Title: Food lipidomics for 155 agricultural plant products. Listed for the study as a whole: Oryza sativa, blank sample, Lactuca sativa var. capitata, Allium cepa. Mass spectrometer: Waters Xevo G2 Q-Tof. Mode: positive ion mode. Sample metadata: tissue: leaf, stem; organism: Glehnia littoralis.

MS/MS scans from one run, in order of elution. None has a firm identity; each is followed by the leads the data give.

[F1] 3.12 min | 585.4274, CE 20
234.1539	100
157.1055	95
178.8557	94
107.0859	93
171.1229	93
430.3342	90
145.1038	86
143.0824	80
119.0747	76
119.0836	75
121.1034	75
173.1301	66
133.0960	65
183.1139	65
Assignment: Ion formula probably C40H57O3+. Much of the strong signal is not assigned to this ion.

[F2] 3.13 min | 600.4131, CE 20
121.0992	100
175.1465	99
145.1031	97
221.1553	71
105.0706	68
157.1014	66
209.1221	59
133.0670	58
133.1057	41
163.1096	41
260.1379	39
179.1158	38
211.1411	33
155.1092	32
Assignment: Small ions: 157.1014 C12H13+, 105.0706 C8H9+.

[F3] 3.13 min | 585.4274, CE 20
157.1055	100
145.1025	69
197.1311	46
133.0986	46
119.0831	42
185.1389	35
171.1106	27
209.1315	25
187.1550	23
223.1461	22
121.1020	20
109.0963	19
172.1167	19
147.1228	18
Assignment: Composition C40H57O3+; not identified further. Much of the strong signal is not assigned to this ion.

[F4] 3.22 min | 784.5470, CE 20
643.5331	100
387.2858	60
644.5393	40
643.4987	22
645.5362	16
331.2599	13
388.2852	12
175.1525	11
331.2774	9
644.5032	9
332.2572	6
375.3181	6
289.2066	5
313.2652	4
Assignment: Likely formula C43H78NO9P ([M+H]+, ion C43H79NO9P+). Confidence 0.79.
Peak assignments: 332.2572 C21H34NO2+; 388.2852 C24H38NO3+; 643.5331 C41H71O5+; 645.5362 C41H74O3P+

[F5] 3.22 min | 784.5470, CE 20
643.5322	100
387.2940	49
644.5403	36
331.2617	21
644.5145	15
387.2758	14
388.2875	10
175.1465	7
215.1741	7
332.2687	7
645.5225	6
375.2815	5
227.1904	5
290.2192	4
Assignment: A weak lead: PE 38:4;O, C43H78NO9P, [M+H]+. This scan alone may not settle the call. Confidence 0.69.
Peak assignments: 331.2617 C22H35O2+; 387.2940 C28H37N+•; 643.5322 C41H71O5+; 644.5145 C40H71NO3P+; 644.5403 C37H75NO5P+; 645.5225 C37H74O6P+

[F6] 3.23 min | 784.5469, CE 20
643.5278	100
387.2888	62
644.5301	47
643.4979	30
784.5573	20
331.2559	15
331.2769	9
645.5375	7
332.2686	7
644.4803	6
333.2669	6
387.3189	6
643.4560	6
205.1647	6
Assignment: Ion formula probably C43H79NO9P+. Likely class: Glycerophospholipids. Confidence 0.75.
Peak assignments: 387.2888 C25H39O3+; 643.5278 C41H71O5+; 645.5375 C41H74O3P+

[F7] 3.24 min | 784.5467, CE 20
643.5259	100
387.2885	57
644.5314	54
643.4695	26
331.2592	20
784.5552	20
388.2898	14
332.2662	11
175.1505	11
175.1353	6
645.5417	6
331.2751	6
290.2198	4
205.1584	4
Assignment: Ion formula probably C43H79NO9P+. Likely class: Glycerophospholipids. Confidence 0.75.
Peak assignments: 387.2885 C25H39O3+; 643.4695 C36H68O7P+; 643.5259 C41H71O5+; 644.5314 C41H73O3P+•; 645.5417 C41H73O5+; 784.5552 C43H79NO9P+ (precursor)

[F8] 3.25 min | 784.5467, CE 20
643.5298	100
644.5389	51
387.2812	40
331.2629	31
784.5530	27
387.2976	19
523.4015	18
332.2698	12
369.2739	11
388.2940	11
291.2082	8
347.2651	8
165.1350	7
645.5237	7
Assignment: Likely formula C43H78NO9P ([M+H]+, ion C43H79NO9P+). Confidence 0.78.
Peak assignments: 291.2082 C15H32O3P+; 331.2629 C22H35O2+; 369.2739 C18H42O5P+; 388.2940 C25H40O3+•; 523.4015 C31H55O6+; 643.5298 C41H71O5+; 644.5389 C37H75NO5P+; 784.5530 C43H79NO9P+ (precursor)

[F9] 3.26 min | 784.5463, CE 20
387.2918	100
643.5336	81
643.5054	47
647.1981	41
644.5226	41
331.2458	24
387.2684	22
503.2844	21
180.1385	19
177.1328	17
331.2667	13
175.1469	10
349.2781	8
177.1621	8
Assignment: A weak lead: PE 38:4;O, C43H78NO9P, [M+H]+. This scan alone may not settle the call. Confidence 0.69.
Peak assignments: 175.1469 C13H19+; 180.1385 C11H18NO+; 331.2458 C18H35O5+; 387.2684 C28H35O+; 643.5054 C37H72O6P+; 643.5336 C41H71O5+; 644.5226 C40H70NO5+

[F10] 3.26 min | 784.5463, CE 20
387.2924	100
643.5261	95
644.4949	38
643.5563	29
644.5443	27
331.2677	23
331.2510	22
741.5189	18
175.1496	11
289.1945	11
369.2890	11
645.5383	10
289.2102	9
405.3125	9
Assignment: Likely the lipid PE 38:4;O (C43H78NO9P, [M+H]+). Confidence 0.75.
Peak assignments: 289.1945 C22H25+; 331.2510 C21H33NO2+•; 387.2924 C28H37N+•; 643.5261 C41H71O5+; 644.4949 C40H69O4P+•; 645.5383 C41H74O3P+

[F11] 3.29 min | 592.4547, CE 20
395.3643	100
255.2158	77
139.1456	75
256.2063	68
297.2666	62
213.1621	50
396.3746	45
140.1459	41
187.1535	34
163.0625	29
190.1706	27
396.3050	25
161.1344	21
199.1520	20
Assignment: Ion formula probably C35H62NO6+. Likely class: Steroids and steroid derivatives. Confidence 0.69.
Peak assignments: 163.0625 C9H9NO2+•; 190.1706 C14H22+•; 213.1621 C16H21+; 256.2063 C18H26N+; 395.3643 C29H47+; 396.3746 C29H48+•

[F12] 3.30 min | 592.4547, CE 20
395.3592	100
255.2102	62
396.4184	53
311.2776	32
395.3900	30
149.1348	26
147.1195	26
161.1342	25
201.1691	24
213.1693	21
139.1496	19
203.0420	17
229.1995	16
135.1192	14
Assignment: Composition C35H62NO6+; not identified further.

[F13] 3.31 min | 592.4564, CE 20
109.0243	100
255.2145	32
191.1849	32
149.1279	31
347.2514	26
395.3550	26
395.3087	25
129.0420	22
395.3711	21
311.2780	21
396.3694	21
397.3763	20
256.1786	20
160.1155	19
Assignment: Ion formula probably C35H62NO6+. This scan alone may not settle the call. Much of the strong signal is not assigned to this ion.

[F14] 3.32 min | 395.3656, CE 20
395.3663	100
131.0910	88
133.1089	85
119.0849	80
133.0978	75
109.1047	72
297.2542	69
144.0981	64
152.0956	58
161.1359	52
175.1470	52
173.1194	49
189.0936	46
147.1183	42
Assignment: Ion formula probably C29H47+. May be an in-source fragment. Much of the strong signal is not assigned to this ion.

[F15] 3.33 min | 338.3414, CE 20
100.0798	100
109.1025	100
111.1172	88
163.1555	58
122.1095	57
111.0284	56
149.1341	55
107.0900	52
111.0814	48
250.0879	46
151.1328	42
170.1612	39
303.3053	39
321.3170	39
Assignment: Ion formula probably C22H44NO+. This scan alone may not settle the call. Much of the strong signal is not assigned to this ion.

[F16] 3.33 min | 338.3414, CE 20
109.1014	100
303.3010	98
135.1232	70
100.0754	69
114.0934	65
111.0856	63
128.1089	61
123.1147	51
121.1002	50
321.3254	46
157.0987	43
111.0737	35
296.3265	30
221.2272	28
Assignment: Ion formula probably C22H44NO+. Much of the strong signal is not assigned to this ion.

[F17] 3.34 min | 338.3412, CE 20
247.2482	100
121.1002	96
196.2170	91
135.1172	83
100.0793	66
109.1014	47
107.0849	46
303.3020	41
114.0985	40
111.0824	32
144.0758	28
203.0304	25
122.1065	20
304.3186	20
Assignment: Ion formula probably C22H44NO+. Much of the strong signal is not assigned to this ion.

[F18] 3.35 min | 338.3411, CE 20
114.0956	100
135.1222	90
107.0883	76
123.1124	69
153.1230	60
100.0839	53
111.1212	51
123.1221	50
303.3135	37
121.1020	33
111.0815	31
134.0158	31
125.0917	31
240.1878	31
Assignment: Ion formula probably C22H44NO+. This scan alone may not settle the call. Much of the strong signal is not assigned to this ion.

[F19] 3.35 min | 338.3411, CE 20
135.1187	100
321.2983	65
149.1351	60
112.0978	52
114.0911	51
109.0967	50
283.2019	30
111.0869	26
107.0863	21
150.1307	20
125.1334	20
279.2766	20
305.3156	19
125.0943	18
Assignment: Ion formula probably C22H44NO+. Much of the strong signal is not assigned to this ion.

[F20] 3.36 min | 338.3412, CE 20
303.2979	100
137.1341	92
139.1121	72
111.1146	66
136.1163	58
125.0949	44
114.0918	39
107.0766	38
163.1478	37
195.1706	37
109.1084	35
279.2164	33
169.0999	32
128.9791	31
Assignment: Ion formula probably C22H44NO+. This scan alone may not settle the call. Much of the strong signal is not assigned to this ion.

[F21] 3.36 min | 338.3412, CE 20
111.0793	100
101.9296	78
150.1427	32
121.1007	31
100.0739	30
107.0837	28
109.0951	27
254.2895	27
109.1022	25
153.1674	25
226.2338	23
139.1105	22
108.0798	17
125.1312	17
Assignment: Ion formula probably C22H44NO+. This scan alone may not settle the call. Much of the strong signal is not assigned to this ion.

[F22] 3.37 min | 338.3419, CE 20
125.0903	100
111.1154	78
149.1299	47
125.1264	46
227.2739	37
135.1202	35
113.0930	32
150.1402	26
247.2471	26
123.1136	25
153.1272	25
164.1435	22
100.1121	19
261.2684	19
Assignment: Ion formula probably C22H44NO+. This scan alone may not settle the call. Much of the strong signal is not assigned to this ion.

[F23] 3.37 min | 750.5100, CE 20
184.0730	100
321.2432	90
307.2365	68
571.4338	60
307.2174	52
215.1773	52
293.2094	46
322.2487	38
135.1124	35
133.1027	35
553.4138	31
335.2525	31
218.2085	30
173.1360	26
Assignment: Likely formula C42H72NO8P ([M+H]+, ion C42H73NO8P+). Likely class: Glycerophospholipids. This scan alone may not settle the call. Confidence 0.77.
Peak assignments: 184.0730 C5H15NO4P+; 293.2094 C18H29O3+; 321.2432 C20H33O3+

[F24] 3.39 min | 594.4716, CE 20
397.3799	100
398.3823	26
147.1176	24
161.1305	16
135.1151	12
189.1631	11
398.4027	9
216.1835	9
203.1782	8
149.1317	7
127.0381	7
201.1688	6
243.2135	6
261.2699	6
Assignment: [M+NH4]+ of C35H60O6; a weak lead is Daucosterol, CCC(CCC(C)C1CCC2C3CC=C4CC(OC5OC(CO)C(O)C(O)C5O)CCC4(C)C3CCC12C)C(C)C or something close to it. Likely class: Steroids and steroid derivatives. Confidence 0.58.
Peak assignments: 127.0381 C6H7O3+; 147.1176 C11H15+; 149.1317 C11H17+; 189.1631 C14H21+; 203.1782 C15H23+; 397.3799 C29H49+

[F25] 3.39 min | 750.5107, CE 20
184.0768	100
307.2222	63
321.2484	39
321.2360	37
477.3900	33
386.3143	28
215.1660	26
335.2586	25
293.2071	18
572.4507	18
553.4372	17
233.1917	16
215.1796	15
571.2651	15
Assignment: Unknown.

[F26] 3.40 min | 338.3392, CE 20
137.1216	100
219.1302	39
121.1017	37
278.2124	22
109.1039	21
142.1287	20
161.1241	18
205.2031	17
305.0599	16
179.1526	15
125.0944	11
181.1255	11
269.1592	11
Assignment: Ion formula probably C22H44NO+. This scan alone may not settle the call. Much of the strong signal is not assigned to this ion.

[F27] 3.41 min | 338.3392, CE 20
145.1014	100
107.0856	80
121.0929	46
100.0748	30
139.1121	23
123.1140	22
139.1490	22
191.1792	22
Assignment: Ion formula probably C22H44NO+.

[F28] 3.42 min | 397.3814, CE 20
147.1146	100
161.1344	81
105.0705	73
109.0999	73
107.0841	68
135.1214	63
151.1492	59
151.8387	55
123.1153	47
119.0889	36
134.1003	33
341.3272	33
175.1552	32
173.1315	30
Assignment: Composition C29H49+; not identified further. May be an in-source fragment. Much of the strong signal is not assigned to this ion.

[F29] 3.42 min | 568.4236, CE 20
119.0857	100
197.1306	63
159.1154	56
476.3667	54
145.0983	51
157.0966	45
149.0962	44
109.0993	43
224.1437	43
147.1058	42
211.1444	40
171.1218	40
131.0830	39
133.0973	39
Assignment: Ion formula probably C40H55O2+. The selected precursor is its M+1 isotope peak.
